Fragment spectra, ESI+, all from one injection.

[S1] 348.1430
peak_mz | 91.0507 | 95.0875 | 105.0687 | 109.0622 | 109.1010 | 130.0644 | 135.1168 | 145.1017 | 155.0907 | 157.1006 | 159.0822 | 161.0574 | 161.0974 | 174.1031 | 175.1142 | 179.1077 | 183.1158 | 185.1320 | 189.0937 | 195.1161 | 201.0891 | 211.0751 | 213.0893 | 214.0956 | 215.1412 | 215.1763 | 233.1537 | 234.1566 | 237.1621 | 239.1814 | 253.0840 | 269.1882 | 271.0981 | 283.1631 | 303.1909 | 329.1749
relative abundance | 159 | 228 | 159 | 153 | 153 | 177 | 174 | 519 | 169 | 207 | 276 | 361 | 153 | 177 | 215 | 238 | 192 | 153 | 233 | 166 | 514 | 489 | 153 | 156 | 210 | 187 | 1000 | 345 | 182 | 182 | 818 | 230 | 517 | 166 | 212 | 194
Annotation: Tentative composition C18H22NO6+. This spectrum alone may not be enough to confirm it. RT = 2.3 min

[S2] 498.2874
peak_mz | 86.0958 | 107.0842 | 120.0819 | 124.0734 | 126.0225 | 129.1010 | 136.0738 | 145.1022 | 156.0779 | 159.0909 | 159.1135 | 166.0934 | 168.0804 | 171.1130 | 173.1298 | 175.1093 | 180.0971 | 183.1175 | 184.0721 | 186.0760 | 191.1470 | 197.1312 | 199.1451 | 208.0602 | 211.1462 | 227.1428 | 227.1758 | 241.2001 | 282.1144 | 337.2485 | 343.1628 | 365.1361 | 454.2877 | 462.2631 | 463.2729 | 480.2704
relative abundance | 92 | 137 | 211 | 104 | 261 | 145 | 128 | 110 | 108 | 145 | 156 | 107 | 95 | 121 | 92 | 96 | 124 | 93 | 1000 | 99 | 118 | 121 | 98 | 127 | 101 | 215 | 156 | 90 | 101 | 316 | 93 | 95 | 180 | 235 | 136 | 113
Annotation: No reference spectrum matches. Formula: undetermined. By mass alone: 159.0909 C10H11N2+, 86.0958 C5H12N+. RT = 2.2 min

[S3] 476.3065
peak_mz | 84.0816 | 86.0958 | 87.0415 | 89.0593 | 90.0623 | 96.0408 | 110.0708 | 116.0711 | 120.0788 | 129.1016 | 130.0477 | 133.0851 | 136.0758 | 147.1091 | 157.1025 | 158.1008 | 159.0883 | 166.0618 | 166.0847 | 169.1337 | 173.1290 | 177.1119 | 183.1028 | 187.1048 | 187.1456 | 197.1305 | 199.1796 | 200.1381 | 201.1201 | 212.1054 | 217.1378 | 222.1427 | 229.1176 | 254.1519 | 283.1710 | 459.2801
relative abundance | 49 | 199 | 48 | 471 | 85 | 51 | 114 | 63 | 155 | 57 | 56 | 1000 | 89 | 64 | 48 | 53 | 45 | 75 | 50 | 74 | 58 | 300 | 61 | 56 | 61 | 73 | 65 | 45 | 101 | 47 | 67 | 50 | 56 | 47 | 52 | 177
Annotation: [M+NH4]+ of C20H42O11, probably decaethylene glycol, OCCOCCOCCOCCOCCOCCOCCOCCOCCOCCO. RT = 1.9 min.
Peak formulas, by exact mass: 89.0593 = C4H9O2+ (*CCOCCO) | 133.0851 = C6H13O3+ (*CCOCCOCCO) | 166.0847 = C9H12NO2+ | 177.1119 = C8H17O4+ (*CCOCCOCCOCCO) | 212.1054 = C14H14NO+
Ranked candidates for C20H42O11 [M+NH4]+: decaethylene glycol, OCCOCCOCCOCCOCCOCCOCCOCCOCCOCCO 85% | something else 15%

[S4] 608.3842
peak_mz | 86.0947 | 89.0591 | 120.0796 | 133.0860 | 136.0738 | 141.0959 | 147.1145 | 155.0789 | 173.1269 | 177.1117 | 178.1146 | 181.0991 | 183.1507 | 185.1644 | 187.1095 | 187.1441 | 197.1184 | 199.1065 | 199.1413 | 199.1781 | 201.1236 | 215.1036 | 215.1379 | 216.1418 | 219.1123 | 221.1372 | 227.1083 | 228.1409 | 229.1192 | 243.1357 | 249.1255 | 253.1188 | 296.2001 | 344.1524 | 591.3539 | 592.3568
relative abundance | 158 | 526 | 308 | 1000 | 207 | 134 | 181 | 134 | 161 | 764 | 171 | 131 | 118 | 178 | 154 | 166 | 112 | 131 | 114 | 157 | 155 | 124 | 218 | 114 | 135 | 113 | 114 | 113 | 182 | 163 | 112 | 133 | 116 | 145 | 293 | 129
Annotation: [M+H]+ of C30H50N6O7; a weak lead is CC(C)C(NC(=O)C1CCCN1)C(=O)NC(C(=O)NC(C(=O)N1CCCC1C(=O)N1CCCC1C(=O)O)C(C)C)C(C)C or something close to it. Likely class: Polypeptides. The selected precursor is its M+1 isotope peak. RT = 2.0 min

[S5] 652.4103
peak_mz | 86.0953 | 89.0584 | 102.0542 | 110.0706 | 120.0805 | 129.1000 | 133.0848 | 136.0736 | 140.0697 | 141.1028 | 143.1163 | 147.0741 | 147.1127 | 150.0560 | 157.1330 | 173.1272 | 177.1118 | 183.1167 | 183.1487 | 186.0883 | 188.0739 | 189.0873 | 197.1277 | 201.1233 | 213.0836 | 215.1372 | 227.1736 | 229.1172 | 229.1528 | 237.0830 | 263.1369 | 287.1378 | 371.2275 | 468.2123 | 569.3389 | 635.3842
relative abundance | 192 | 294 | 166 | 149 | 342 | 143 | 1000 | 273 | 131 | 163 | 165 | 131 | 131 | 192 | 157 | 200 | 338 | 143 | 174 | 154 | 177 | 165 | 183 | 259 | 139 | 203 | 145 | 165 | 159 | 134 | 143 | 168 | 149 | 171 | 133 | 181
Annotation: Tentative composition C28H62NO15+. This spectrum alone may not be enough to confirm it. RT = 2.0 min

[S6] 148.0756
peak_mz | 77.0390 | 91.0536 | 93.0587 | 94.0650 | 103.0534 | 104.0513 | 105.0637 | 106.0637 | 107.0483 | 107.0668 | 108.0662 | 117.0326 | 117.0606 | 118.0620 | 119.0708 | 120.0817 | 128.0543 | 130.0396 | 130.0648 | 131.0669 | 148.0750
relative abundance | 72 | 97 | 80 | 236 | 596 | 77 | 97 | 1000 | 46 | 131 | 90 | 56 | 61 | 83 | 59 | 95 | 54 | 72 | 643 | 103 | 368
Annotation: Tentative composition C9H10NO+. Possibly formed in the source. RT = 2.1 min.
Peak formulas, by exact mass: 77.0390 = C6H5+ | 91.0536 = C7H7+ | 94.0650 = C6H8N+ | 103.0534 = C8H7+ | 106.0637 = C7H8N+ | 107.0483 = C7H7O+ | 117.0326 = C8H5O+ | 130.0648 = C9H8N+ | 148.0750 = C9H10NO+ (precursor)

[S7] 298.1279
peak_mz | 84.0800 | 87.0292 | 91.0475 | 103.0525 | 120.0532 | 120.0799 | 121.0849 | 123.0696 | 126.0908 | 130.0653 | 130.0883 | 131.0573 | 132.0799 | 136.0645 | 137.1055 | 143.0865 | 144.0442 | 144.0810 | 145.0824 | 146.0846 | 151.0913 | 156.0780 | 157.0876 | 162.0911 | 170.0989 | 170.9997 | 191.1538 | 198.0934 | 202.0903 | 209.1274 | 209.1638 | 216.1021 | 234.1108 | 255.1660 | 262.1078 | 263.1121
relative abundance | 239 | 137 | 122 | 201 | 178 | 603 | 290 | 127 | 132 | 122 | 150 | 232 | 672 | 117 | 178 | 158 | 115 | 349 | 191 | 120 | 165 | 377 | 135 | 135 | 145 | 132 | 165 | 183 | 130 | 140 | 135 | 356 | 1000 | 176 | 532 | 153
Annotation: Composition C14H20NO6+; not identified further. RT = 0.8 min

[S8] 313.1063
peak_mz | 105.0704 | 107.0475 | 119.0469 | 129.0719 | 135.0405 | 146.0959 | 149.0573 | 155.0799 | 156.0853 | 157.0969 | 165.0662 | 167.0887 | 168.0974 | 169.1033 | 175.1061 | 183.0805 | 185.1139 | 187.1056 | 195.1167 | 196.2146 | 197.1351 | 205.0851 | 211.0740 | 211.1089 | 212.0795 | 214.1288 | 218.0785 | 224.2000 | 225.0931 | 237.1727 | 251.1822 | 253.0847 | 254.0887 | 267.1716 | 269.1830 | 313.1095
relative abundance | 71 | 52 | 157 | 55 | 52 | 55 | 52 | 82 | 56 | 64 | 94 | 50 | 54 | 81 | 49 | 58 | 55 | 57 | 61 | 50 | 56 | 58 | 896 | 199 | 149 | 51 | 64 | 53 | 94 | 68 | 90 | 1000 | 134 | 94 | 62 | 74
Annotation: C18H17O5+; most likely C18H16O5 as [M+H]+. No structure assigned. RT = 2.3 min.
Peak formulas, by exact mass: 105.0704 = C8H9+ | 183.0805 = C13H11O+ | 195.1167 = C15H15+ | 205.0851 = C12H13O3+ | 211.0740 = C14H11O2+ | 253.0847 = C16H13O3+ | 313.1095 = C18H17O5+ (precursor)

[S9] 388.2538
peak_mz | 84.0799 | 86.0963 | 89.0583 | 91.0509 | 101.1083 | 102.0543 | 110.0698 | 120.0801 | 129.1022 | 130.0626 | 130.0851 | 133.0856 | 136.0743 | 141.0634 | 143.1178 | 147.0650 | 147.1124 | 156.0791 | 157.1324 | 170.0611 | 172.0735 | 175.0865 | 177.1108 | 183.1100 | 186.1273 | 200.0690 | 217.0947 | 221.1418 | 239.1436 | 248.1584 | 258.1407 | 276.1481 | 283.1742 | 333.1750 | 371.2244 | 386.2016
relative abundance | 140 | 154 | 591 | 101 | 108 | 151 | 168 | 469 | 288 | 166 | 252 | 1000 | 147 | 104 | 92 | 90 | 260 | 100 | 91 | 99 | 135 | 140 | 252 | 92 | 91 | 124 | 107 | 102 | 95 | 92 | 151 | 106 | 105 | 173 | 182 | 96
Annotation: Tentative composition C16H38NO9+. RT = 1.8 min

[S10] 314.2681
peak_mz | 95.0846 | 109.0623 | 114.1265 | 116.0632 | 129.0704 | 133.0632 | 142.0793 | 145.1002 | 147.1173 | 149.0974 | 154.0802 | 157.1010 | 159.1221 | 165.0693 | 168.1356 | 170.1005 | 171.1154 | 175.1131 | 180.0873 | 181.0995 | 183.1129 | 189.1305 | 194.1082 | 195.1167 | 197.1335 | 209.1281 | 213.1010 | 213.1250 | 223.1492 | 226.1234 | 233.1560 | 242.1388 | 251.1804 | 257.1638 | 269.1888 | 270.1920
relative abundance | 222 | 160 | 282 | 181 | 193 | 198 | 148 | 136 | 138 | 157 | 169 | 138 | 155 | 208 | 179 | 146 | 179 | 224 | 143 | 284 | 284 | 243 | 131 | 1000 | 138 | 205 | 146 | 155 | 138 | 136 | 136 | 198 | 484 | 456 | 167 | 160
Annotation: Tentative composition C18H36NO3+. Some main peaks are unassigned, so the spectrum may be mixed. RT = 2.4 min

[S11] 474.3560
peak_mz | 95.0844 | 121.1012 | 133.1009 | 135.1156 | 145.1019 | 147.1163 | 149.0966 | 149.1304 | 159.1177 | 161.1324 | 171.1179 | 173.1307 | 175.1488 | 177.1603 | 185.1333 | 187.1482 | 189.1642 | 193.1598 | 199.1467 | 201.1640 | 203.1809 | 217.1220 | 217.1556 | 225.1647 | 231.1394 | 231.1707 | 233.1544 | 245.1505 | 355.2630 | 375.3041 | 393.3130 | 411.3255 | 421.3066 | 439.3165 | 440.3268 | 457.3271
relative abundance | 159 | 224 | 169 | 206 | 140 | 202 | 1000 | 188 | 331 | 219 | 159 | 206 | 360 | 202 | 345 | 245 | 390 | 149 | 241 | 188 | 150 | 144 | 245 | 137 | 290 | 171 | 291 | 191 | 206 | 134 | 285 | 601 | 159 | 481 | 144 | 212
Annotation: Composition C29H48NO4+; not identified further. A better scan would help confirm this. RT = 3.6 min

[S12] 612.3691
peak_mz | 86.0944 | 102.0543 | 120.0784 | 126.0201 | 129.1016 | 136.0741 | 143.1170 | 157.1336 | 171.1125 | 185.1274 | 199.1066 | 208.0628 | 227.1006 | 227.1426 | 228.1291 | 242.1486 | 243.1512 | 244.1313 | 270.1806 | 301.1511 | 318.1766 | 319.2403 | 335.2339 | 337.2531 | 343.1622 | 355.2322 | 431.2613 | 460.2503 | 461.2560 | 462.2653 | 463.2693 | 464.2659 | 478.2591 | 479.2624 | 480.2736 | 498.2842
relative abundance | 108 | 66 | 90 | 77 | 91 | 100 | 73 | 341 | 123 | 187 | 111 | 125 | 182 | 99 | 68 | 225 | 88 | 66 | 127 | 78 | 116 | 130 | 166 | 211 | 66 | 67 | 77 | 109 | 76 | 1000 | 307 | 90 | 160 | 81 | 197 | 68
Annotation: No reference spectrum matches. Formula: undetermined. By mass alone: 171.1125 C8H15N2O2+, 143.1170 C7H15N2O+, 129.1016 C6H13N2O+, 102.0543 C4H8NO2+. RT = 2.1 min

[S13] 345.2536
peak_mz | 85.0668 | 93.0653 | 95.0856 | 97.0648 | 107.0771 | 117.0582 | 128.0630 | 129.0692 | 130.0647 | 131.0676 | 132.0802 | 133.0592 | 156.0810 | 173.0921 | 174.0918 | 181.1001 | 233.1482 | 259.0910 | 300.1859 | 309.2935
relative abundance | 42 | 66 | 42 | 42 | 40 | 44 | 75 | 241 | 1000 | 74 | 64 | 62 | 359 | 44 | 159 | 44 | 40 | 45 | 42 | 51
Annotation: Tentative composition C21H33N2O2+. RT = 3.3 min.
Peak formulas, by exact mass: 93.0653 = C2H9N2O2+ | 95.0856 = C7H11+ | 97.0648 = C6H9O+ | 129.0692 = C10H9+ | 130.0647 = C9H8N+ | 132.0802 = C9H10N+ | 156.0810 = C11H10N+ | 181.1001 = C14H13+

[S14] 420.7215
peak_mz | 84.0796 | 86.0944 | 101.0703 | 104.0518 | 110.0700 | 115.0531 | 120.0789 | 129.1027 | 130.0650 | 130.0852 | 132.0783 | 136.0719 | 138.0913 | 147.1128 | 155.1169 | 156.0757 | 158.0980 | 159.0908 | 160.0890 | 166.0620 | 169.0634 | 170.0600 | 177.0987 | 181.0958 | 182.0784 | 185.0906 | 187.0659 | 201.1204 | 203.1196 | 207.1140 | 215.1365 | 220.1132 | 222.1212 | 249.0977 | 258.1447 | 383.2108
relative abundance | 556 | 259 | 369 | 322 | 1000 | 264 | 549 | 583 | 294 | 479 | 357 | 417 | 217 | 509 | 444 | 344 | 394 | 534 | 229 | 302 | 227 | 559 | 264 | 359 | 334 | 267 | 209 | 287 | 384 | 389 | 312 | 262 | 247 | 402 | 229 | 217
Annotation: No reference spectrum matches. Formula: undetermined. By mass alone: 159.0908 C10H11N2+, 156.0757 C6H10N3O2+, 155.1169 C8H15N2O+, 147.1128 C6H15N2O2+, 138.0913 C8H12NO+, 130.0650 C9H8N+, 101.0703 C4H9N2O+. Often a marker: 159.0908 (tryptophan immonium), 130.0650 (indole methylene); isomers are possible. RT = 1.8 min

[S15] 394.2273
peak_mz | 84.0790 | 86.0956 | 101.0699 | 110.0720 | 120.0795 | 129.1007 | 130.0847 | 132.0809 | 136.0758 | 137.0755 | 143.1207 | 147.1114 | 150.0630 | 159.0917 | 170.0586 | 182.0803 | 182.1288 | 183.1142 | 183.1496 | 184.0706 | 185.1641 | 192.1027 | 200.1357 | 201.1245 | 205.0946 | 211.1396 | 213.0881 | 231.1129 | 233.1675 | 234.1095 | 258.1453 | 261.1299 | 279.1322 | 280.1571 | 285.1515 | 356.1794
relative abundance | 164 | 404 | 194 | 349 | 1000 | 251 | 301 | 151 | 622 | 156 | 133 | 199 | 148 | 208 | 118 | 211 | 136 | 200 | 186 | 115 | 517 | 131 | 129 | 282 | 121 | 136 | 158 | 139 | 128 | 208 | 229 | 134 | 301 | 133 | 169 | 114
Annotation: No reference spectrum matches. Formula: undetermined. By mass alone: 136.0758 C8H10NO+, 86.0956 C5H12N+. Often a marker: 136.0758 (tyrosine immonium); isomers are possible. RT = 1.8 min

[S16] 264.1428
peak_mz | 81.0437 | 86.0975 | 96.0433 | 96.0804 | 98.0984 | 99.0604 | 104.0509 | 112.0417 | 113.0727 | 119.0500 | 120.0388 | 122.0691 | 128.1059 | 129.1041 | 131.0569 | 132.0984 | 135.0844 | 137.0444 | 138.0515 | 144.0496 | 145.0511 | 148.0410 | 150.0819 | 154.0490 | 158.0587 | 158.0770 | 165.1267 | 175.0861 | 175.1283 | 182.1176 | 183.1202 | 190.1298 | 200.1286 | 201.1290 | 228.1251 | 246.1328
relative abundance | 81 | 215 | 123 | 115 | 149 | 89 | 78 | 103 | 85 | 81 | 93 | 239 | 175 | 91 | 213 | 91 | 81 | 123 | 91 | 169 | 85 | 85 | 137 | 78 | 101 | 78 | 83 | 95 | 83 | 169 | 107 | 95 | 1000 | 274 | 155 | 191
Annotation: Composition C11H22NO6+; not identified further. A better scan would help confirm this. RT = 0.4 min

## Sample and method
Source: Mus musculus
Mass spectrometer: impact
Run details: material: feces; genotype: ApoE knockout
Dataset: ApoE-Knockout Mice Hypoxia Antibiotics
